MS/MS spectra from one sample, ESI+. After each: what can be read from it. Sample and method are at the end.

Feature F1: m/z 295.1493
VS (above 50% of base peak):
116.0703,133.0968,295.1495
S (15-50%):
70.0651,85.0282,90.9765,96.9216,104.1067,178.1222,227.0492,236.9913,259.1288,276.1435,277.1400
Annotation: Likely formula C11H22N2O7 ([M+H]+, ion C11H23N2O7+). Elutes at 0.3 min.
Peak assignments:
  m/z 295.1495 precursor
  m/z 259.1288 C11H19N2O5+ loss of 2 H2O
  m/z 133.0968 C5H13N2O2+
  m/z 116.0703 C5H10NO2+
  m/z 104.1067 C5H14NO+
  m/z 85.0282 C4H5O2+
  m/z 70.0651 C4H8N+

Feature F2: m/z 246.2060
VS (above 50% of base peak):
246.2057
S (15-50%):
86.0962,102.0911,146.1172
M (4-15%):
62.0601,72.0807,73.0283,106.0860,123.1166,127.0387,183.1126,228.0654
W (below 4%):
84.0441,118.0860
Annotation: Tentative composition C13H28NO3+. Elutes at 0.4 min.
Peak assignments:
  m/z 246.2057 precursor
  m/z 146.1172 C7H16NO2+
  m/z 123.1166 C9H15+
  m/z 118.0860 C5H12NO2+
  m/z 106.0860 C4H12NO2+
  m/z 102.0911 C5H12NO+
  m/z 86.0962 C5H12N+
  m/z 84.0441 C4H6NO+
  m/z 73.0283 C3H5O2+
  m/z 72.0807 C4H10N+
  m/z 62.0601 C2H8NO+
Candidates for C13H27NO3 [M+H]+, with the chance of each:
  CC1(C)CC(O)CC(C)(C)N1CCOCCO (in silico): 7%
  CC(C)(O)CON1C(C)(C)CC(O)CC1(C)C: 4%
  other: 89%

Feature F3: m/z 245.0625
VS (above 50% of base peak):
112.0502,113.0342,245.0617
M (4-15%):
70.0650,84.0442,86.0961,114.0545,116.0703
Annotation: By mass alone: 113.0342 C4H5N2O2+, 112.0502 C4H6N3O+, 84.0442 C4H6NO+, 70.0650 C4H8N+. Formula candidates: C6H9N6O5+, score 0.14. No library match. Elutes at 0.3 min.

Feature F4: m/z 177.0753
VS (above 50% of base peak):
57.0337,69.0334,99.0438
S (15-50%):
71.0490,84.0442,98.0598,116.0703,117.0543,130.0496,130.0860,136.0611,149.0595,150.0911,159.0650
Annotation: Likely formula C7H12O5 ([M+H]+, ion C7H13O5+). Elutes at 0.4 min.

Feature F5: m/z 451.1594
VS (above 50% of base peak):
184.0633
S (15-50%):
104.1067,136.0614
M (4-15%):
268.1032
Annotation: By mass alone: 136.0614 C5H6N5+, 104.1067 C5H14NO+. Possible markers: 136.0614 (protonated adenine), 104.1067 (choline). No confident formula. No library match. Elutes at 0.3 min.

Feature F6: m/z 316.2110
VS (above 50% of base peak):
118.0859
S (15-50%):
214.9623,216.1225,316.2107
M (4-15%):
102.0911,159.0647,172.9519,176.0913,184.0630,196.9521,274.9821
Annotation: Likely formula C16H29NO5 ([M+H]+, ion C16H30NO5+). Elutes at 0.3 min.
Peak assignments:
  m/z 316.2107 precursor
  m/z 216.1225 C10H18NO4+
  m/z 176.0913 C7H14NO4+
  m/z 159.0647 C7H11O4+
  m/z 118.0859 C5H12NO2+
  m/z 102.0911 C5H12NO+
Candidates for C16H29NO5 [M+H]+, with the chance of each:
  C=C(CC(=O)OC)OOCCN1C(C)(C)CC(O)CC1(C)C: 9%
  COC(=O)CCC(=O)OCCN1C(C)(C)CC(O)CC1(C)C: 7%
  CC1(C)CC(O)CC(C)(C)N1CCOC(=O)CCCC(=O)O (in silico): 5%
  other: 79%

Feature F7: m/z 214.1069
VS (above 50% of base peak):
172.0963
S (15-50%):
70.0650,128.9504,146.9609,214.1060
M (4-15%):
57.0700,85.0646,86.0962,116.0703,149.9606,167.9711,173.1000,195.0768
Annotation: Likely formula C10H15NO4 ([M+H]+, ion C10H16NO4+). Elutes at 0.4 min.
Peak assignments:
  m/z 214.1060 precursor
  m/z 172.0963 C8H14NO3+ loss of C2H2O
  m/z 116.0703 C5H10NO2+ loss of C5H6O2
  m/z 86.0962 C5H12N+
  m/z 85.0646 C5H9O+
  m/z 70.0650 C4H8N+
  m/z 57.0700 C4H9+

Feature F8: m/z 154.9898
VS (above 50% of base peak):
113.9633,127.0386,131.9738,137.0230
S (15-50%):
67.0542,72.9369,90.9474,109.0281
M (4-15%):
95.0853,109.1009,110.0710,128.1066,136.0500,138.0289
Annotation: Likely iron adduct ion: FeC4H7N2O+. Elutes at 0.3 min.

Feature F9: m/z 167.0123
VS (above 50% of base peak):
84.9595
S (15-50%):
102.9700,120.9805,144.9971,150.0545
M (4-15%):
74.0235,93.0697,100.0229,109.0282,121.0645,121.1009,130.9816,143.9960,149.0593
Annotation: Likely inorganic or metal-containing ion. This scan alone may not settle the call. Elutes at 0.4 min.

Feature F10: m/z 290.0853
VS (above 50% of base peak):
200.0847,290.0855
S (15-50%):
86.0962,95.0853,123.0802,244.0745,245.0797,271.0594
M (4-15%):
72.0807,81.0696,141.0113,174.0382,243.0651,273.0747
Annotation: Composition C10H13N5NaO4+; not identified further. This scan alone may not settle the call. Much of the strong signal is not assigned to this ion. Elutes at 0.4 min.

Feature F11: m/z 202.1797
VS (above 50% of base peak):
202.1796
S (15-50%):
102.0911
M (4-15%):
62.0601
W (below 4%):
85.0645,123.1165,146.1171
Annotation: Likely 4-Hydroxy-1-(2-hydroxyethyl)-2,2,6,6-tetramethylpiperidine, CC1(C)CC(O)CC(C)(C)N1CCO (C11H23NO2, [M+H]+). Elutes at 0.3 min.
Peak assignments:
  m/z 202.1796 precursor
  m/z 146.1171 C7H16NO2+ loss of C4H8
  m/z 123.1165 C9H15+ loss of C2H9NO2
  m/z 102.0911 C5H12NO+
  m/z 85.0645 C5H9O+
  m/z 62.0601 C2H8NO+
Candidates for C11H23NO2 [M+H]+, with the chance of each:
  4-Hydroxy-1-(2-hydroxyethyl)-2,2,6,6-tetramethylpiperidine, CC1(C)CC(O)CC(C)(C)N1CCO: 78%
  1-(2-hydroxyethyl)-2,2,5,6-tetramethylpiperidin-4-ol, CC1C(O)CC(C)(C)N(CCO)C1C: 4%
  1-(2-hydroxyethyl)-2,2,5,5-tetramethylpiperidin-4-ol, CC1(C)CN(CCO)C(C)(C)CC1O: 4%
  other: 14%

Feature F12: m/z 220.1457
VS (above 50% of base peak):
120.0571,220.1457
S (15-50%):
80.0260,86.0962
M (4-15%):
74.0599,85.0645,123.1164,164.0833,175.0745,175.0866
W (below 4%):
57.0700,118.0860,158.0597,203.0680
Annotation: Likely formula C11H22ClNO ([M+H]+, ion C11H23ClNO+). Elutes at 0.4 min.
Peak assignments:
  m/z 220.1457 precursor
  m/z 164.0833 C7H15ClNO+ loss of C4H8
  m/z 123.1164 C9H15+ loss of C2H8ClNO
  m/z 120.0571 C5H11ClN+
  m/z 86.0962 C5H12N+
  m/z 85.0645 C5H9O+
  m/z 80.0260 C2H7ClN+
  m/z 74.0599 C3H8NO+
  m/z 57.0700 C4H9+
Candidates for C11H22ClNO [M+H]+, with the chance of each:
  CC1(C)CC(O)CC(C)(C)N1CCCl (in silico): 17%
  other: 83%

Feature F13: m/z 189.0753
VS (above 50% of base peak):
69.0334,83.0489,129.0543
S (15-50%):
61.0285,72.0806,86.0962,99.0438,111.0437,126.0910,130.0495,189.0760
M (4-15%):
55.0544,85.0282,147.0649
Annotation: Precursor loses C2H2O to 147.0649, C2H4O2 to 129.0543. By mass alone: 147.0649 C6H11O4+, 130.0495 C5H8NO3+, 129.0543 C6H9O3+, 126.0910 C7H12NO+, 111.0437 C6H7O2+, 99.0438 C5H7O2+, 85.0282 C4H5O2+, 83.0489 C5H7O+, 69.0334 C4H5O+, 61.0285 C2H5O2+, 55.0544 C4H7+. No confident formula. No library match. Elutes at 0.3 min.

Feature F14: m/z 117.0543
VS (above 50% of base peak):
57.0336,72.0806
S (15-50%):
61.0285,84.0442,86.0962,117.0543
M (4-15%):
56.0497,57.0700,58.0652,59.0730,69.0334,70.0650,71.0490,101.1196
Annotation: Precursor loses C2H4O2 to 57.0336. By mass alone: 71.0490 C4H7O+, 69.0334 C4H5O+, 61.0285 C2H5O2+, 57.0700 C4H9+, 57.0336 C3H5O+, 56.0497 C3H6N+. No confident formula. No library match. Elutes at 0.4 min.

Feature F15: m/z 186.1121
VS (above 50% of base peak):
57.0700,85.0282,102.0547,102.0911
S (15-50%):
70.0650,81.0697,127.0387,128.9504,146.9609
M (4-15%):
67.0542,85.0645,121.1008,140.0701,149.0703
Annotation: Likely formula C9H15NO3 ([M+H]+, ion C9H16NO3+). Elutes at 0.4 min.
Peak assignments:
  m/z 140.0701 C7H10NO2+ loss of C2H6O
  m/z 127.0387 C6H7O3+ loss of C3H9N
  m/z 102.0911 C5H12NO+ loss of C4H4O2
  m/z 102.0547 C4H8NO2+ loss of C5H8O
  m/z 85.0645 C5H9O+
  m/z 85.0282 C4H5O2+
  m/z 81.0697 C6H9+
  m/z 70.0650 C4H8N+
  m/z 67.0542 C5H7+
  m/z 57.0700 C4H9+
Candidates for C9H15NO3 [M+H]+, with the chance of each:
  CC(=O)CC(=O)NC(=O)CC(C)C (in silico): 7%
  2-methyl-N-(3-oxobutanoyl)butanamide, CCC(C)C(=O)NC(=O)CC(C)=O: 6%
  N-(3-oxobutanoyl)pentanamide, CCCCC(=O)NC(=O)CC(C)=O: 4%
  other: 83%

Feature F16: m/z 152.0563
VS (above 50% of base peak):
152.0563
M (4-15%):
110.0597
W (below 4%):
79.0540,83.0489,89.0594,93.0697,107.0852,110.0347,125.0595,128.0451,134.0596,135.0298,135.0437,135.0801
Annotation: Tentative composition C5H6N5O+. Elutes at 0.4 min.

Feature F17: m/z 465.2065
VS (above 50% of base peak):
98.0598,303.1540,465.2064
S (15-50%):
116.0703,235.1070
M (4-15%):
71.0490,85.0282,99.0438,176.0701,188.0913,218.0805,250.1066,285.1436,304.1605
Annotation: Tentatively COC1=C(NC(CCC(N)=O)COC2OC(CO)C(O)C(O)C2O)CC(O)(CO)CC1=O or a related isomer (C19H32N2O11, [M+H]+). Elutes at 0.3 min.
Peak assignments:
  m/z 465.2064 precursor
  m/z 303.1540 C13H23N2O6+
  m/z 285.1436 C13H21N2O5+
  m/z 250.1066 C13H16NO4+
  m/z 235.1070 C12H15N2O3+
  m/z 218.0805 C12H12NO3+
  m/z 188.0913 C8H14NO4+
  m/z 176.0701 C10H10NO2+
  m/z 116.0703 C5H10NO2+
  m/z 99.0438 C5H7O2+
  m/z 98.0598 C5H8NO+
  m/z 85.0282 C4H5O2+
  m/z 71.0490 C4H7O+
Candidates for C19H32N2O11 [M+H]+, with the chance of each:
  COC1=C(NC(CCC(N)=O)COC2OC(CO)C(O)C(O)C2O)CC(O)(CO)CC1=O: 26%
  COC1=C(NC(CCC(N)=O)COC2C(CO)OC(O)C(O)C2O)CC(O)(CO)CC1=O: 13%
  other: 61%

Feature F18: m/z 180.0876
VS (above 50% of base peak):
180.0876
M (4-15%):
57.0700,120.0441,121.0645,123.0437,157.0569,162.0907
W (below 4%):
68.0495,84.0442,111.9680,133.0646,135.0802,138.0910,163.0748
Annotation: Tentative composition C7H10N5O+. The call may need more than this one scan. Elutes at 0.5 min.

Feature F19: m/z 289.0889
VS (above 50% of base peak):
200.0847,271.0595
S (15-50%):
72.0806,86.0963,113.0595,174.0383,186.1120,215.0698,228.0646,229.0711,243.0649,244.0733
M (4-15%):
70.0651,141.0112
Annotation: By mass alone: 113.0595 C6H9O2+, 86.0963 C5H12N+, 72.0806 C4H10N+, 70.0651 C4H8N+. Possible markers: 86.0963 (leucine or isoleucine immonium). No confident formula. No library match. Elutes at 0.5 min.

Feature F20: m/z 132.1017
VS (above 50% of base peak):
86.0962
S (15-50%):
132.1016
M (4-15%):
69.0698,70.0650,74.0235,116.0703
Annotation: Tentatively Leucine, CC(C)CC(N)C(=O)O or a related isomer (C6H13NO2, [M+H]+). Likely class: Carboxylic acids and derivatives. Elutes at 0.3 min.
Peak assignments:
  m/z 132.1016 precursor
  m/z 116.0703 C5H10NO2+ loss of CH4
  m/z 86.0962 C5H12N+ loss of CH2O2
  m/z 74.0235 C2H4NO2+ loss of C4H10
  m/z 70.0650 C4H8N+ loss of C2H6O2
  m/z 69.0698 C5H9+ loss of CH5NO2
Candidates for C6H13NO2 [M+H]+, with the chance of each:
  Leucine, CC(C)CC(N)C(=O)O: 68%
  Isoleucine, CCC(C)C(N)C(=O)O: 3%
  other: 29%

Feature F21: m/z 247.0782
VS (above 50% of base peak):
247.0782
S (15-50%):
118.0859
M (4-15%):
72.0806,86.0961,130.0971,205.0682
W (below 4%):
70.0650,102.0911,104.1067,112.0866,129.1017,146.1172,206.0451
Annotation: By mass alone: 112.0866 C5H10N3+, 72.0806 C4H10N+, 70.0650 C4H8N+. No confident formula. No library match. Elutes at 0.3 min.

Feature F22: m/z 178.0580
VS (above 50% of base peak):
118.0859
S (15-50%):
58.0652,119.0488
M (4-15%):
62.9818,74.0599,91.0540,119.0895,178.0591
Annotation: Tentative composition C6H9N3NaO2+. This ion alone may not settle the call. Elutes at 0.3 min.

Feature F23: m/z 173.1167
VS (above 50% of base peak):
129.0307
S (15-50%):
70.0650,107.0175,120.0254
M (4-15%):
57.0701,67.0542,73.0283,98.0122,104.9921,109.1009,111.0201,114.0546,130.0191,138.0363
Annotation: Precursor loses CH2O2 + H2O to 109.1009. By mass alone: 114.0546 C5H8NO2+, 109.1009 C8H13+, 73.0283 C3H5O2+, 67.0542 C5H7+, 57.0701 C4H9+. No confident formula. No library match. Elutes at 0.2 min.

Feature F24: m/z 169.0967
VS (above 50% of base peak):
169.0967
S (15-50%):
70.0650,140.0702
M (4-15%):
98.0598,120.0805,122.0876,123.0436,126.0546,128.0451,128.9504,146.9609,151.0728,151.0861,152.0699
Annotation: Tentatively Cyclo(-Ala-Pro), CC1N=C(O)C2CCCN2C1=O (C8H12N2O2, [M+H]+). Elutes at 0.5 min.
Peak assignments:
  m/z 169.0967 precursor
  m/z 152.0699 C8H10NO2+ loss of NH3
  m/z 151.0861 C8H11N2O+ loss of H2O
  m/z 140.0702 C7H10NO2+ loss of CH3N
  m/z 126.0546 C6H8NO2+ loss of C2H5N
  m/z 123.0436 C7H7O2+ loss of CH6N2
  m/z 98.0598 C5H8NO+ loss of C3H5NO
  m/z 70.0650 C4H8N+ loss of C4H5NO2
Candidates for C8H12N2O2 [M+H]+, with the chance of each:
  Cyclo(-Ala-Pro), CC1N=C(O)C2CCCN2C1=O: 61%
  other: 39%

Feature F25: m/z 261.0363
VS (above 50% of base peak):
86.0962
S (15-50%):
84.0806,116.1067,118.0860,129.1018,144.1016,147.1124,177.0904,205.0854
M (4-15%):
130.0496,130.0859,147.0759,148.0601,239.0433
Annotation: By mass alone: 130.0496 C5H8NO3+, 84.0806 C5H10N+. Possible markers: 84.0806 (lysine or pipecolate immonium). No confident formula. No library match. Elutes at 0.3 min.

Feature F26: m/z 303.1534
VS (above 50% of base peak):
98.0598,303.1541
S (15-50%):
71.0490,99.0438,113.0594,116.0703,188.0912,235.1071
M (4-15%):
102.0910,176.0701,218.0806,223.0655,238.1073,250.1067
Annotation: Tentatively Mycosporine glutaminol, COC1=C(NC(CO)CCC(N)=O)CC(O)(CO)CC1=O (C13H22N2O6, [M+H]+). Likely class: Carboxylic acids and derivatives. Elutes at 0.3 min.
Peak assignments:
  m/z 303.1541 precursor
  m/z 250.1067 C13H16NO4+ loss of 2 H2O + NH3
  m/z 238.1073 C12H16NO4+ loss of CH7NO2
  m/z 235.1071 C12H15N2O3+ loss of CH8O3
  m/z 218.0806 C12H12NO3+ loss of CH11NO3
  m/z 188.0912 C8H14NO4+
  m/z 176.0701 C10H10NO2+
  m/z 116.0703 C5H10NO2+
  m/z 113.0594 C6H9O2+
  m/z 102.0910 C5H12NO+
  m/z 99.0438 C5H7O2+
  m/z 98.0598 C5H8NO+
  m/z 71.0490 C4H7O+
Candidates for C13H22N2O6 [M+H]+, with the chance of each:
  Mycosporine glutaminol, COC1=C(NC(CO)CCC(N)=O)CC(O)(CO)CC1=O: 61%
  Mycosporine-ornithine, COC1=C(NCCCC(N)C(=O)O)CC(O)(CO)CC1=O: 7%
  other: 32%

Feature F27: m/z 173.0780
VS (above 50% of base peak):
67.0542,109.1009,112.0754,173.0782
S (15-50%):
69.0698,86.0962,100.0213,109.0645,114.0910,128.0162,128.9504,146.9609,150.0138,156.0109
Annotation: No confident formula. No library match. Elutes at 0.5 min.

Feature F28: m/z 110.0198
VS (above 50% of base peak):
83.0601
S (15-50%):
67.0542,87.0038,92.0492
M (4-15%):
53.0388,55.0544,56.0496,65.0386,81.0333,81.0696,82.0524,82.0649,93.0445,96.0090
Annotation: By mass alone: 65.0386 C5H5+. No confident formula. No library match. Elutes at 0.3 min.

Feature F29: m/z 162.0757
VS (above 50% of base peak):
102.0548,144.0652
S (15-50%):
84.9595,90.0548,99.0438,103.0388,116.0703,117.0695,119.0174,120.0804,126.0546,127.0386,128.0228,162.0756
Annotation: Likely formula C6H11NO4 ([M+H]+, ion C6H12NO4+). Elutes at 0.4 min.
Peak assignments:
  m/z 162.0756 precursor
  m/z 144.0652 C6H10NO3+ loss of H2O
  m/z 127.0386 C6H7O3+ loss of H2O + NH3
  m/z 126.0546 C6H8NO2+ loss of 2 H2O
  m/z 116.0703 C5H10NO2+ loss of CH2O2
  m/z 103.0388 C4H7O3+ loss of C2H5NO
  m/z 102.0548 C4H8NO2+ loss of C2H4O2
  m/z 99.0438 C5H7O2+ loss of CH5NO2
  m/z 90.0548 C3H8NO2+ loss of C3H4O2

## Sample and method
Organism or sample type: Alternaria
Mass spectrometer: Q Exactive
Preparation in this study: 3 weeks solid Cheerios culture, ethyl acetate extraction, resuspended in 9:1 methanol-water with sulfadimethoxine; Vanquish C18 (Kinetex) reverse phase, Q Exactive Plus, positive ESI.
Extract: ethyl acetate
Material: fungal culture extract
Method: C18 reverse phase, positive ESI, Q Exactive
Time: 3 weeks
Study: Chemical and Genetic Fungal Diversity
Tags: LCMS, ALTERNARIA
MassIVE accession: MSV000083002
